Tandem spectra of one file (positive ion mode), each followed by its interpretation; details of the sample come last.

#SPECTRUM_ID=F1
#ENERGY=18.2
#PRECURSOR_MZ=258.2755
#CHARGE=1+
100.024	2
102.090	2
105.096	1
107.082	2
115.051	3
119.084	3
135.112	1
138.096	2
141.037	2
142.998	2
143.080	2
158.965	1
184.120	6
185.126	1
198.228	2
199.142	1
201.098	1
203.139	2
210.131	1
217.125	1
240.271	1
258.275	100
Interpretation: No confident match or formula. Observed at 7.2 min.

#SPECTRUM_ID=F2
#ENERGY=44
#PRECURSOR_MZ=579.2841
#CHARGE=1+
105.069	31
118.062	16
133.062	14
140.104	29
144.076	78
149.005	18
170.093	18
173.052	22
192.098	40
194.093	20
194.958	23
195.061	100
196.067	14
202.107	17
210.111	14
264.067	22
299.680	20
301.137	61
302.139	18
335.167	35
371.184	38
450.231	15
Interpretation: By mass alone: 105.069 C8H9+. Observed at 7.3 min.

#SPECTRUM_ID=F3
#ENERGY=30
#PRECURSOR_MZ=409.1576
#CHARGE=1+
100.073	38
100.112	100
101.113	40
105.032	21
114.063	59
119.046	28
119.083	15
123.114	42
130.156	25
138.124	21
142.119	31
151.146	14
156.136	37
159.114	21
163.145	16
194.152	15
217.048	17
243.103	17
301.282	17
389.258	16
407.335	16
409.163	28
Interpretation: Tentative composition C22H26NaO6+. This ion alone may not settle the call. Some main peaks are unassigned, so the spectrum may be mixed. Observed at 7.3 min.

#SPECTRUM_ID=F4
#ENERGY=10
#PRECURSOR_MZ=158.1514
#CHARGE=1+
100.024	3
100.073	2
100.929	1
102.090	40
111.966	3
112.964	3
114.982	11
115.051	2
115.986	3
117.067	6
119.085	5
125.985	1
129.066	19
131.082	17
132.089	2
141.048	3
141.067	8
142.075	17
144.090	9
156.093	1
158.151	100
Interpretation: Neutral losses: C4H8 to 102.090. Observed at 7.3 min.

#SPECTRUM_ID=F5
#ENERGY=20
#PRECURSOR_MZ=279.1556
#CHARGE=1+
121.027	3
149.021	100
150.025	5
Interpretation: Ion formula C16H23O4+; adduct and structure open. A better scan would help confirm this. Some main peaks are unassigned, so the spectrum may be mixed. Observed at 7.4 min.

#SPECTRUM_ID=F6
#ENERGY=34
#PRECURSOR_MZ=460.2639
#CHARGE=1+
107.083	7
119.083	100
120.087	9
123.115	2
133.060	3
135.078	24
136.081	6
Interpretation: Ion formula C26H38NO6+; adduct and structure open. A better scan would help confirm this. Some main peaks are unassigned, so the spectrum may be mixed. Observed at 7.4 min.

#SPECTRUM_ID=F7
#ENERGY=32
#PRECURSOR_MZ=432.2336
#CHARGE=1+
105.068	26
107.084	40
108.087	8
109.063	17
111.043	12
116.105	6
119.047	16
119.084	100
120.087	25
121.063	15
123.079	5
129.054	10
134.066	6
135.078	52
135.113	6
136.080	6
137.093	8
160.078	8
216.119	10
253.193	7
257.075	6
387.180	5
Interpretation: Tentative composition C24H34NO6+. A better scan would help confirm this. (p = 0.75). Observed at 7.4 min.
Assigned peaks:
  107.084 = C8H11+
  111.043 = C6H7O2+
  119.084 = C9H11+
  123.079 = C8H11O+
  129.054 = C6H9O3+
  253.193 = C19H25+

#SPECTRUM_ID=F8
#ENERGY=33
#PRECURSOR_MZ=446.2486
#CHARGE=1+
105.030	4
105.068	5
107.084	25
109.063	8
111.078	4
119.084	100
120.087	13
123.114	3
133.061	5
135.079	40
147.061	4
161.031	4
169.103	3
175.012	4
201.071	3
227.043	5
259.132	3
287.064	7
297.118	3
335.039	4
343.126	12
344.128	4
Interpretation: By mass alone: 119.084 C9H11+, 107.084 C8H11+. Observed at 7.5 min.

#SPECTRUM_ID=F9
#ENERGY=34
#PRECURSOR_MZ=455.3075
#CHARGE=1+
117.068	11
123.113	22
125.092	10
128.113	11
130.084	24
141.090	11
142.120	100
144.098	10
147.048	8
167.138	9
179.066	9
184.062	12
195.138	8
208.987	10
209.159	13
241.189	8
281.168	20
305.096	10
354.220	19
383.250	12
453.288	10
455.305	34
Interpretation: By mass alone: 141.090 C8H13O2+, 117.068 C9H9+. Observed at 7.5 min.

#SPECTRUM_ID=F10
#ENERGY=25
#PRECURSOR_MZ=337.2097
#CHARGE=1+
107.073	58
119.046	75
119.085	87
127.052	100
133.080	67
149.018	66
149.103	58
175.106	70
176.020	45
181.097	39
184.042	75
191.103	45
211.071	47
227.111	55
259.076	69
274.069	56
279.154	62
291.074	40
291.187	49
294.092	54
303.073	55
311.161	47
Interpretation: Tentative composition C21H30NaO2+. This ion alone may not settle the call. Some main peaks are unassigned, so the spectrum may be mixed. Observed at 7.5 min.

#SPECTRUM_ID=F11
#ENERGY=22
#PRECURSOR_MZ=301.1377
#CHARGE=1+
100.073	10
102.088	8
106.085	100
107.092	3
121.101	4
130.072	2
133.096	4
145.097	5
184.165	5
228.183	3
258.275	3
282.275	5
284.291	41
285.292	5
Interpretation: Tentative composition C16H22NaO4+. A better scan would help confirm this. Some main peaks are unassigned, so the spectrum may be mixed. Observed at 7.5 min.

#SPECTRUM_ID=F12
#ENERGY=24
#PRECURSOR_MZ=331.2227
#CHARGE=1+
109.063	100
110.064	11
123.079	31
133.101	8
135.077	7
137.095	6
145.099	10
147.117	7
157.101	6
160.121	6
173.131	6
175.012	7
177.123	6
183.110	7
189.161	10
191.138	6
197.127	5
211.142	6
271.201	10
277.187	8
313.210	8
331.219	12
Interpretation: Likely hydroxyprogesterone, CC(=O)C1(O)CCC2C3CCC4=CC(=O)CCC4(C)C3CCC21C or a close isomer (C21H30O3, [M+H]+). A better scan would help confirm this. (p = 0.76). Observed at 7.6 min.
Assigned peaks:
  109.063 = C7H9O+
  123.079 = C8H11O+
  133.101 = C10H13+
  137.095 = C9H13O+
  173.131 = C13H17+
Ranked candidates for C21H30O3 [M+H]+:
  41% hydroxyprogesterone, CC(=O)C1(O)CCC2C3CCC4=CC(=O)CCC4(C)C3CCC21C
  11% 21-hydroxyprogesterone64-85-7, CC12CCC(=O)C=C1CCC1C2CCC2(C)C(C(=O)CO)CCC12
  9% 16alpha-hydroxyprogesterone, CC(=O)C1C(O)CC2C3CCC4=CC(=O)CCC4(C)C3CCC21C
  6% CCC12CCC3C4CCC(=O)C=C4CCC3C1CCC2C(=O)CO
  4% CC(=O)C1(O)CC(C)C2C3CCC4=CC(=O)CCC4C3CCC21C
  29% none of these

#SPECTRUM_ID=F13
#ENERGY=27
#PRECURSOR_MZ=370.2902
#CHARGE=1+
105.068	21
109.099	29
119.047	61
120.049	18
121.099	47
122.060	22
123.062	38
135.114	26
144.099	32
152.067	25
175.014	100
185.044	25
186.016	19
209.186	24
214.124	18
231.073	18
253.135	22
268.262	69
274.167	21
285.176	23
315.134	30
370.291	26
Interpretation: Tentative composition C21H40NO4+. A better scan would help confirm this. Some main peaks are unassigned, so the spectrum may be mixed. Observed at 7.6 min.

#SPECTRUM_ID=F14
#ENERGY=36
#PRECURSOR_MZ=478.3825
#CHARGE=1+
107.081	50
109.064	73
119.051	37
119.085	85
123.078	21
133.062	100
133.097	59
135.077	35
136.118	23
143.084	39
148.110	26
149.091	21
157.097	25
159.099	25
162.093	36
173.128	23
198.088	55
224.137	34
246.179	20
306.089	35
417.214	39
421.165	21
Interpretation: Tentative composition C29H52NO4+. A better scan would help confirm this. Some main peaks are unassigned, so the spectrum may be mixed. Observed at 7.6 min.

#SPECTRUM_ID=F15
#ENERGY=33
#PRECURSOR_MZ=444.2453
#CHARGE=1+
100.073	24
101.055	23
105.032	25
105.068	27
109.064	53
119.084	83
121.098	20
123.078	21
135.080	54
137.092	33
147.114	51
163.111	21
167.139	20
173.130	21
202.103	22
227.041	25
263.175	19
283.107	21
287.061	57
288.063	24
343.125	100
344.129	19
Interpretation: By mass alone: 163.111 C11H15O+, 135.080 C9H11O+, 119.084 C9H11+, 105.068 C8H9+. Observed at 7.6 min.

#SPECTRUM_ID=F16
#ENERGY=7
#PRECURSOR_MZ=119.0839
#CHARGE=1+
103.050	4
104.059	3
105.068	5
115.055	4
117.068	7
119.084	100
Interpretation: Ion formula C9H11+; adduct and structure open. A better scan would help confirm this. Observed at 7.7 min.

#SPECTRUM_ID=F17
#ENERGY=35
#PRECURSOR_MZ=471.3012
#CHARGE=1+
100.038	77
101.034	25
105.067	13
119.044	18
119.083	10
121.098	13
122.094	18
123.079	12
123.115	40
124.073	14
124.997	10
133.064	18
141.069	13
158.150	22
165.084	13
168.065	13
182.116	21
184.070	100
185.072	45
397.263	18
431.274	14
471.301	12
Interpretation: By mass alone: 168.065 C8H10NO3+, 141.069 C11H9+, 123.115 C9H15+, 100.038 C4H6NO2+. Observed at 7.7 min.

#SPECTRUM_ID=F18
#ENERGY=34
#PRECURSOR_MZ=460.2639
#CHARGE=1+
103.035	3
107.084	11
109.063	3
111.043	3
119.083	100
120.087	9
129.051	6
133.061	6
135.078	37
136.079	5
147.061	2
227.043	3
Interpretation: Ion formula C26H38NO6+; adduct and structure open. A better scan would help confirm this. Some main peaks are unassigned, so the spectrum may be mixed. Observed at 7.7 min.

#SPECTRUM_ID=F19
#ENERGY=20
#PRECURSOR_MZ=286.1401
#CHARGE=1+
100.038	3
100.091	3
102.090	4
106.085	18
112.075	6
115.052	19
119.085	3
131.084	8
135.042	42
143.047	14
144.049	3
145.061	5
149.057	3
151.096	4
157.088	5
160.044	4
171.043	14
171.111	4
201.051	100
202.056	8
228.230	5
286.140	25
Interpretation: Tentative composition C17H20NO3+. A better scan would help confirm this. Observed at 7.8 min.

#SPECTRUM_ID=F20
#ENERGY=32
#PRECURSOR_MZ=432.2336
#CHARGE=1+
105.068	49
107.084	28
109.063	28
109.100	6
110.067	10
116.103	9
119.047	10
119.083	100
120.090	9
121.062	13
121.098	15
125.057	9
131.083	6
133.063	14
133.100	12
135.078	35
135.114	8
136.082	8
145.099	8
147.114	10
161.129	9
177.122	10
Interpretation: Tentative composition C24H34NO6+. A better scan would help confirm this. Some main peaks are unassigned, so the spectrum may be mixed. Observed at 7.8 min.

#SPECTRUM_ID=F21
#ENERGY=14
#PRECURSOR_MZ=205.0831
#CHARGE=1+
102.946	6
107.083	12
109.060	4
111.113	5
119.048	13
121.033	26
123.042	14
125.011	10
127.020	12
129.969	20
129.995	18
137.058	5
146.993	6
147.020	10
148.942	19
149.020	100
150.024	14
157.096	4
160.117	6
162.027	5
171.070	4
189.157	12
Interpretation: Ion formula C12H13O3+; adduct and structure open. A better scan would help confirm this. Some main peaks are unassigned, so the spectrum may be mixed. Observed at 7.8 min.

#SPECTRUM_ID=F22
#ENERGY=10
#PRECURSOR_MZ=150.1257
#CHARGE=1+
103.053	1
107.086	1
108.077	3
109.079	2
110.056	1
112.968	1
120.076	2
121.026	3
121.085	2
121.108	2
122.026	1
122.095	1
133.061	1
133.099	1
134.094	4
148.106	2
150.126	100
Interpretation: Tentative composition C10H16N+. The call may need more than this one scan. Observed at 7.8 min.

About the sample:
Species: Homo sapiens
Instrument: Agilent 6550 QTOF
Sample: material: follicular fluid; method: RPLC positive mode; fertility status: Control; sample source: Follicular fluid
Dataset: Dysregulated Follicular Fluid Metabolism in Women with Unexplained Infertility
